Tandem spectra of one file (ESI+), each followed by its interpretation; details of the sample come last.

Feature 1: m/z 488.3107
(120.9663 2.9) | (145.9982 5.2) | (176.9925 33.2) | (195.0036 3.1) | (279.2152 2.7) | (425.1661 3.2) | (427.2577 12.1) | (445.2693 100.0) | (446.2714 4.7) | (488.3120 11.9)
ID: Likely the lipid LPE O-18:1 (C23H48NO6P, [M+Na]+). (p = 0.72). Retention 419 s.
Assigned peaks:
  488.3120 C23H48NNaO6P+ precursor
  445.2693 C21H43NaO6P+ (loss of C2H5N)
  427.2577 C21H41NaO5P+ (loss of C2H7NO)
  176.9925 C3H7NaO5P+
  145.9982 C2H6NNaO3P+

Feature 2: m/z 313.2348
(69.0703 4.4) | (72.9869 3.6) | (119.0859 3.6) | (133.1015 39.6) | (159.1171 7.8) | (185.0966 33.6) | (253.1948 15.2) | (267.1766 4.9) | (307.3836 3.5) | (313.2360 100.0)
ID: Composition C16H34NaO4+; not identified further. This ion alone may not settle the call. Retention 379 s.

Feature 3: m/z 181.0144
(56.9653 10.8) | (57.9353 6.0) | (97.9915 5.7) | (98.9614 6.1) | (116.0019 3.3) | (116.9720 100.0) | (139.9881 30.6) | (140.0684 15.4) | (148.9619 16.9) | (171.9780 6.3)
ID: Reads as inorganic or metal-containing ion. (p = 0.80). Retention 417 s.

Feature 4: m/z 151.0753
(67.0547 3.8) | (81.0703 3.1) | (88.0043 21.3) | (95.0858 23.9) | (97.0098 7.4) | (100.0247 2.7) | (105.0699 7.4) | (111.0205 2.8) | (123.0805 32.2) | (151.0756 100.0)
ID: Composition C9H11O2+; not identified further. This scan alone may not settle the call. (p = 0.97). Retention 410 s.
Assigned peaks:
  151.0756 C9H11O2+ precursor
  123.0805 C8H11O+ (loss of CO)
  105.0699 C8H9+ (loss of CH2O2)
  95.0858 C7H11+ (loss of C2O2)
  81.0703 C6H9+ (loss of C3H2O2)
  67.0547 C5H7+ (loss of C4H4O2)

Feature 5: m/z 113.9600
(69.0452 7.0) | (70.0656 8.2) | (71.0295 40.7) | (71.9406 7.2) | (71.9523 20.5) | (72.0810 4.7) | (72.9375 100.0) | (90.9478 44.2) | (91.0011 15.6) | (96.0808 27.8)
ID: No confident match or formula. Retention 392 s.

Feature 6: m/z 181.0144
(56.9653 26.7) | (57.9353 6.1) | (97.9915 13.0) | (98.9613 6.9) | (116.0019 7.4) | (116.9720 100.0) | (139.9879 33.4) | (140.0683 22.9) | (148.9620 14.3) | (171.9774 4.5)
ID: Reads as inorganic or metal-containing ion. (p = 0.80). Retention 386 s.

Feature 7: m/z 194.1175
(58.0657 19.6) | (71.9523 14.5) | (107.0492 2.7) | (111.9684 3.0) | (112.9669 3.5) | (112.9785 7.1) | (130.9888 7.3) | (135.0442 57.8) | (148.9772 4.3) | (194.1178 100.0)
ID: Likely formula C11H16NO2 ([M]+, ion C11H16NO2+). (p = 0.81). Retention 378 s.
Candidates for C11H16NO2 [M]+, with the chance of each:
  48% (4-carboxyphenyl)methyl-trimethylazanium, C[N+](C)(C)Cc1ccc(C(=O)O)cc1
  3% (3-carboxyphenyl)methyl-trimethylazanium, C[N+](C)(C)Cc1cccc(C(=O)O)c1
  49% something else
Assigned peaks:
  194.1178 C11H16NO2+ precursor
  135.0442 C8H7O2+ (loss of C3H9N)
  107.0492 C7H7O+ (loss of C4H9NO)
  58.0657 C3H8N+ (loss of C8H8O2)

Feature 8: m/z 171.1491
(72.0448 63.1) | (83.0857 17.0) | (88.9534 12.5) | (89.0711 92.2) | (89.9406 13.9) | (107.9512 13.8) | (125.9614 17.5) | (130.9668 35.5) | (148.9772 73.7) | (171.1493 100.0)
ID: [M+H]+ of C9H18N2O; best candidate, uncertain: 3-Cyclohexyl-1,1-dimethylurea, CN(C)C(=O)NC1CCCCC1. Retention 415 s.

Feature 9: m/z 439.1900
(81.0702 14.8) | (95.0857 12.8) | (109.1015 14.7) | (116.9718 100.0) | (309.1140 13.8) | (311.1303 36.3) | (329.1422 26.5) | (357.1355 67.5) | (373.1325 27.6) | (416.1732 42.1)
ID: By mass alone: 109.1015 C8H13+, 95.0857 C7H11+, 81.0702 C6H9+. Retention 419 s.

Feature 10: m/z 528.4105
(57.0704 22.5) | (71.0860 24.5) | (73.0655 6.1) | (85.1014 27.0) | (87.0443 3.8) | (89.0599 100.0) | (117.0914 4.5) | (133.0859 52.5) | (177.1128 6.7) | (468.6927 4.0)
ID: Likely CCCCCCCCCCOCCOCCOCCOCCOCCOCCOCCOCCO or a close isomer (C26H54O9, [M+NH4]+). Likely class: Organooxygen compounds. (p = 0.71). Retention 378 s.
Candidates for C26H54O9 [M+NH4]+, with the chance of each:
  71% CCCCCCCCCCOCCOCCOCCOCCOCCOCCOCCOCCO
  29% something else
Assigned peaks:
  177.1128 C8H17O4+
  133.0859 C6H13O3+
  117.0914 C6H13O2+
  89.0599 C4H9O2+
  85.1014 C6H13+
  73.0655 C4H9O+
  71.0860 C5H11+
  57.0704 C4H9+

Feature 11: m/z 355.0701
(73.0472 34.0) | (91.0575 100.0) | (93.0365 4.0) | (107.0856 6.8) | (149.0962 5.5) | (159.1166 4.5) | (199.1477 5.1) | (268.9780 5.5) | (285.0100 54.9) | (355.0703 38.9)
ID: Reads as siloxane background ion. (p = 0.95). Retention 407 s.

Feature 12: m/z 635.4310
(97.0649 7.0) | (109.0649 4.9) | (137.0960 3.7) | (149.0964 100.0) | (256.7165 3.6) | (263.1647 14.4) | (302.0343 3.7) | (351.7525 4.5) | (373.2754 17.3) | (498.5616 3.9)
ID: Candidate ion formulas, none certain: C40H59O6+ (score 0.62, explains 65%). The first would be C40H58O6 as [M+H]+. If C40H59O6+: peaks explained: 373.2754 C24H37O3+, 263.1647 C16H23O3+, 149.0964 C10H13O+, 109.0649 C7H9O+, 97.0649 C6H9O+. Retention 417 s.

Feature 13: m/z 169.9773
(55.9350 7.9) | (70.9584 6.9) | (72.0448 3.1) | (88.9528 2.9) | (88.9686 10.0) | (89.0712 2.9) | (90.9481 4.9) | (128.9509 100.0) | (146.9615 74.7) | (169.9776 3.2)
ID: Reads as inorganic or metal-containing ion. (p = 0.80). Retention 380 s.

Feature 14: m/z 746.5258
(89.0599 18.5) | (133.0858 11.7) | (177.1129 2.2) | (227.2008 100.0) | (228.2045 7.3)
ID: Likely CCCCCCCCCCCC(=O)OCCOCCOCCOCCOCCOCCOCCOCCOCCOCCOCCOCCO or a close isomer (C36H72O14, [M+NH4]+). Likely class: Fatty Acyls. (p = 0.71). Retention 400 s.
Candidates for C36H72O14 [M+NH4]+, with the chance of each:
  71% CCCCCCCCCCCC(=O)OCCOCCOCCOCCOCCOCCOCCOCCOCCOCCOCCOCCO
  29% something else
Assigned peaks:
  227.2008 C14H27O2+
  133.0858 C6H13O3+
  89.0599 C4H9O2+

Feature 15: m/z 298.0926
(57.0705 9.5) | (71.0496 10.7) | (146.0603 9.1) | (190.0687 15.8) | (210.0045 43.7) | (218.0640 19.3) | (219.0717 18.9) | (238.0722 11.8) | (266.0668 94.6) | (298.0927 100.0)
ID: Likely formula C14H19NO2S2 ([M+H]+, ion C14H20NO2S2+). (p = 0.86). Retention 383 s.
Assigned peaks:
  298.0927 C14H20NO2S2+ precursor
  266.0668 C13H16NOS2+ (loss of CH4O)
  238.0722 C12H16NS2+ (loss of C2H4O2)
  219.0717 C12H13NOS+•
  218.0640 C12H12NOS+ (loss of C2H8OS)
  210.0045 C9H8NOS2+ (loss of C5H12O)
  190.0687 C11H12NS+ (loss of C3H8O2S)
  146.0603 C9H8NO+ (loss of C5H12OS2)
  71.0496 C4H7O+
  57.0705 C4H9+

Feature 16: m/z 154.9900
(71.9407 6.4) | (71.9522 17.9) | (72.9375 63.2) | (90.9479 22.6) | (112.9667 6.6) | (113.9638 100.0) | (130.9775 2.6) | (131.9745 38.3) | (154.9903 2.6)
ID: Reads as inorganic or metal-containing ion. (p = 0.80). Retention 391 s.

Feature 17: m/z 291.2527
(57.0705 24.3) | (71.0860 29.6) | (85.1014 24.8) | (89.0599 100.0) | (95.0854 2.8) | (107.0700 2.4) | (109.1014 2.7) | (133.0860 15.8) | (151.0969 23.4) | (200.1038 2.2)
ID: Tentatively 2-[2-(2-decoxyethoxy)ethoxy]ethanol, CCCCCCCCCCOCCOCCOCCO or a related isomer (C16H34O4, [M+H]+). Likely class: Organooxygen compounds. (p = 0.53). Retention 378 s.
Candidates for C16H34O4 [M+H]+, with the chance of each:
  53% 2-[2-(2-decoxyethoxy)ethoxy]ethanol, CCCCCCCCCCOCCOCCOCCO
  4% 2-[2-(2-decan-2-yloxyethoxy)ethoxy]ethanol, CCCCCCCCC(C)OCCOCCOCCO
  43% something else
Assigned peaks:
  151.0969 C6H15O4+ (loss of C10H20)
  85.1014 C6H13+
  71.0860 C5H11+
  57.0705 C4H9+

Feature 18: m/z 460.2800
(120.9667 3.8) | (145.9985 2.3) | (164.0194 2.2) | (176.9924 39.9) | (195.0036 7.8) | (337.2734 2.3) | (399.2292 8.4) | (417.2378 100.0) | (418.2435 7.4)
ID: Tentatively the lipid LPE O-16:1 (C21H44NO6P, [M+Na]+). (p = 0.54). Retention 381 s.
Assigned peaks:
  417.2378 C19H39NaO6P+ (loss of C2H5N)
  399.2292 C19H37NaO5P+ (loss of C2H7NO)
  195.0036 C3H9NaO6P+
  176.9924 C3H7NaO5P+

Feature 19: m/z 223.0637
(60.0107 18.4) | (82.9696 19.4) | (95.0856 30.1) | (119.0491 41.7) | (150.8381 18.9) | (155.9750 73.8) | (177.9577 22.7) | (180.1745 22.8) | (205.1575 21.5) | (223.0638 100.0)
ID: Reads as inorganic or metal-containing ion. This scan alone may not settle the call. (p = 0.78). Retention 407 s.

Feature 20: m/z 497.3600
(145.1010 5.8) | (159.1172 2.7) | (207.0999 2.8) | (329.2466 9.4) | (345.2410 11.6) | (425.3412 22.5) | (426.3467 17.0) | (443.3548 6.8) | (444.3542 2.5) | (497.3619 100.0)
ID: Ion formula probably C30H50NaO4+. (p = 0.60). Retention 380 s.
Candidates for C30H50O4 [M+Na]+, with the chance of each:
  17% CC(C)=CCCC(C)=CC(O)CC(C)=CCCC1(C)C(CCCO)C(=C(C)C=O)CCC1(C)O
  5% CC(C)=CCCC(C)=CC(OC1(O)CC2CCC1(C)C2(C)C)OC1(O)CC2CCC1(C)C2(C)C
  5% Penidifarnesylin A, CC(C)=CCC(O)C(C)=CC(O)CC(C)=CCCC=C(C)CC(O)C=C(C)C(O)CC=C(C)C
  73% something else
Assigned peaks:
  497.3619 C30H50NaO4+ precursor
  426.3467 C27H47NaO2+•
  345.2410 C20H34NaO3+ (loss of C10H16O)
  207.0999 C10H16NaO3+
  159.1172 C12H15+
  145.1010 C11H13+

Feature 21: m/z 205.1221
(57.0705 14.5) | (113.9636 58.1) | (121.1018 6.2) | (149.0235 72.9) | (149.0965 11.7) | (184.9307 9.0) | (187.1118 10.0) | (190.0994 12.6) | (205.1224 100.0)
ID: Ion formula probably C13H17O2+. Retention 402 s.

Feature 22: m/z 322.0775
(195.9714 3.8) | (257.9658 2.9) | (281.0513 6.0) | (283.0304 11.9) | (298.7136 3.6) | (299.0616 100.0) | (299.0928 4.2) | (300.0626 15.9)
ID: Reads as siloxane background ion. (p = 0.95). Retention 408 s.

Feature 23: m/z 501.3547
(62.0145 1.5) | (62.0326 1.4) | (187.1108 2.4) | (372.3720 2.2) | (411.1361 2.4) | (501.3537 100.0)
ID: Ion formula probably C29H50NaO5+. This scan alone may not settle the call. Retention 397 s.

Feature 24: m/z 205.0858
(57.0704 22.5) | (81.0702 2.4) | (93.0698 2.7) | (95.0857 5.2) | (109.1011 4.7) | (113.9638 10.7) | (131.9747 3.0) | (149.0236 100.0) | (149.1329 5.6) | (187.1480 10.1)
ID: Likely Monobutyl phthalate, CCCCOC(=O)c1ccccc1C(=O)O (C12H14O4, [M+H-H2O]+). Likely class: Benzene and substituted derivatives. (p = 0.70). Retention 406 s.
Candidates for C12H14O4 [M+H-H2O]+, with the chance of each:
  70% Monobutyl phthalate, CCCCOC(=O)c1ccccc1C(=O)O
  30% something else
Assigned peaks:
  149.0236 C8H5O3+ (piece *C(=O)c1ccccc1C(=O)O)
  57.0704 C4H9+ (piece *CCCC)

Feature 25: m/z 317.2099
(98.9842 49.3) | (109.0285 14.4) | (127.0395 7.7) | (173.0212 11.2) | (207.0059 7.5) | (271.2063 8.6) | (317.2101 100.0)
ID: Composition C20H29O3+; not identified further. This scan alone may not settle the call. Retention 393 s.

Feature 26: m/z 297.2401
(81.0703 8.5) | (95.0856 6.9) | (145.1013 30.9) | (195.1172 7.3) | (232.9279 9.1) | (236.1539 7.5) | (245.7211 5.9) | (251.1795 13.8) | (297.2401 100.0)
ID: Reads as siloxane background ion. This scan alone may not settle the call. (p = 0.93). Retention 404 s.

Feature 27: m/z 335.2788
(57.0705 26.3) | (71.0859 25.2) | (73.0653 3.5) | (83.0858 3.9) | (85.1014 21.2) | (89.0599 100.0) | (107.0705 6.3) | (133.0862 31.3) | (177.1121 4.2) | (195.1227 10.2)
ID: Tentatively 2-[2-[2-(2-decoxyethoxy)ethoxy]ethoxy]ethanol, CCCCCCCCCCOCCOCCOCCOCCO or a related isomer (C18H38O5, [M+H]+). Likely class: Organooxygen compounds. (p = 0.70). Retention 378 s.
Candidates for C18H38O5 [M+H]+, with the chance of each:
  70% 2-[2-[2-(2-decoxyethoxy)ethoxy]ethoxy]ethanol, CCCCCCCCCCOCCOCCOCCOCCO
  30% something else
Assigned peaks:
  195.1227 C8H19O5+ (loss of C10H20)
  107.0705 C4H11O3+
  85.1014 C6H13+
  71.0859 C5H11+
  57.0705 C4H9+

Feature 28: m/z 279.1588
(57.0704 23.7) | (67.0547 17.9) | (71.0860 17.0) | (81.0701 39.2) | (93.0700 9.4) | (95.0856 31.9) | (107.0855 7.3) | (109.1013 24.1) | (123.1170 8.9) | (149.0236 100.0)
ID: Tentatively Dibutyl phthalate, CCCCOC(=O)c1ccccc1C(=O)OCCCC or a related isomer (C16H22O4, [M+H]+). (p = 0.65). Retention 404 s.
Candidates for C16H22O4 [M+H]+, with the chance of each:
  65% Dibutyl phthalate, CCCCOC(=O)c1ccccc1C(=O)OCCCC
  6% Diisobutyl phthalate, CC(C)COC(=O)c1ccccc1C(=O)OCC(C)C
  29% something else
Assigned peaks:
  149.0236 C8H5O3+ (loss of C8H18O)
  123.1170 C9H15+ (loss of C7H8O4)
  109.1013 C8H13+ (loss of C8H10O4)
  107.0855 C8H11+ (loss of C8H12O4)
  95.0856 C7H11+ (loss of C9H12O4)
  93.0700 C7H9+ (loss of C9H14O4)
  81.0701 C6H9+ (loss of C10H14O4)
  71.0860 C5H11+
  67.0547 C5H7+
  57.0704 C4H9+

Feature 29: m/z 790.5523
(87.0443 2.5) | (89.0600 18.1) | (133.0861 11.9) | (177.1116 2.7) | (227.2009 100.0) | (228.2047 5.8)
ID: Likely CCCCCCCCCCCC(=O)OCCOCCOCCOCCOCCOCCOCCOCCOCCOCCOCCOCCOCCO or a close isomer (C38H76O15, [M+NH4]+). Likely class: Fatty Acyls. (p = 0.73). Retention 398 s.
Candidates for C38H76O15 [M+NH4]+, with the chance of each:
  73% CCCCCCCCCCCC(=O)OCCOCCOCCOCCOCCOCCOCCOCCOCCOCCOCCOCCOCCO
  27% something else
Assigned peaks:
  227.2009 C14H27O2+
  133.0861 C6H13O3+
  89.0600 C4H9O2+

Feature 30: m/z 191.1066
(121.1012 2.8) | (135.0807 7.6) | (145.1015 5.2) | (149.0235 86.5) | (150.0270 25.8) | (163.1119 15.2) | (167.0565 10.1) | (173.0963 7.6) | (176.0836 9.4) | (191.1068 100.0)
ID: Composition C12H15O2+; not identified further. This scan alone may not settle the call. Retention 408 s.

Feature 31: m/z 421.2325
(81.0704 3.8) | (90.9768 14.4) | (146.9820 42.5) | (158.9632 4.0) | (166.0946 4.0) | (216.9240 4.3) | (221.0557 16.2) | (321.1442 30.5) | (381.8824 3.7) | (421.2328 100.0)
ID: [M+Na]+ of C18H39O7P; best candidate, uncertain: Tri(butoxyethyl)phosphate, CCCCOCCOP(=O)(OCCOCCCC)OCCOCCCC. Likely class: Organic phosphoric acids and derivatives. This scan alone may not settle the call. (p = 0.51). Retention 394 s.
Candidates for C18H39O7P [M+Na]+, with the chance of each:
  59% Tri(butoxyethyl)phosphate, CCCCOCCOP(=O)(OCCOCCCC)OCCOCCCC
  41% something else
Assigned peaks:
  421.2328 C18H39NaO7P+ precursor
  321.1442 C12H27NaO6P+ (loss of C6H12O)
  221.0557 C6H15NaO5P+
  146.9820 C2H5NaO4P+
  81.0704 C6H9+

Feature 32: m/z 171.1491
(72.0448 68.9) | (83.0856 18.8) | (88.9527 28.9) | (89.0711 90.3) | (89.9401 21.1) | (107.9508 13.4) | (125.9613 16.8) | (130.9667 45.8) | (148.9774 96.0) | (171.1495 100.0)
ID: Ion formula probably C9H19N2O+. Retention 384 s.

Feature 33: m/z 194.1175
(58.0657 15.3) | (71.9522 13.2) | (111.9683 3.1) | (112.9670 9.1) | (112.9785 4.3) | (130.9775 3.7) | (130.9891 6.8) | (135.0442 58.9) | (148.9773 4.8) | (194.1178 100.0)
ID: Likely formula C11H16NO2 ([M]+, ion C11H16NO2+). (p = 0.80). Retention 409 s.
Candidates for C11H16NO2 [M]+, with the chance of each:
  48% (4-carboxyphenyl)methyl-trimethylazanium, C[N+](C)(C)Cc1ccc(C(=O)O)cc1
  3% (3-carboxyphenyl)methyl-trimethylazanium, C[N+](C)(C)Cc1cccc(C(=O)O)c1
  49% something else
Assigned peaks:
  194.1178 C11H16NO2+ precursor
  135.0442 C8H7O2+ (loss of C3H9N)
  58.0657 C3H8N+ (loss of C8H8O2)

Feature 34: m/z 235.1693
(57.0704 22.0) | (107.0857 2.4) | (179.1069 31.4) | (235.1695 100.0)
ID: Likely 3,5-Ditert-butyl-4-hydroxybenzaldehyde, CC(C)(C)c1cc(C=O)cc(C(C)(C)C)c1O (C15H22O2, [M+H]+). (p = 0.88). Retention 380 s.
Candidates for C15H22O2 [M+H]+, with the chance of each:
  88% 3,5-Ditert-butyl-4-hydroxybenzaldehyde, CC(C)(C)c1cc(C=O)cc(C(C)(C)C)c1O
  6% 3,5-Di-tert-butylsalicylaldehyde, CC(C)(C)c1cc(C=O)c(O)c(C(C)(C)C)c1
  6% something else
Assigned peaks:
  235.1695 C15H23O2+ precursor
  179.1069 C11H15O2+ (piece *c1cc(C=O)cc(C(C)(C)C)c1O)
  107.0857 C8H11+ (loss of C7H12O2)
  57.0704 C4H9+ (piece *C(C)(C)C)

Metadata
Organism or sample type: Rattus norvegicus
Mass spectrometer: Q Exactive
Preparation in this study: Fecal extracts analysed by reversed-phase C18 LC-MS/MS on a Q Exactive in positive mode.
This injection: treatment: prebiotic diet; setting: chronic disruption of rhythms; material: feces
Project: ONR Primary - Rat - fecal
Keywords: ONR, Stool, metabolomics, sleep, GNPS
MassIVE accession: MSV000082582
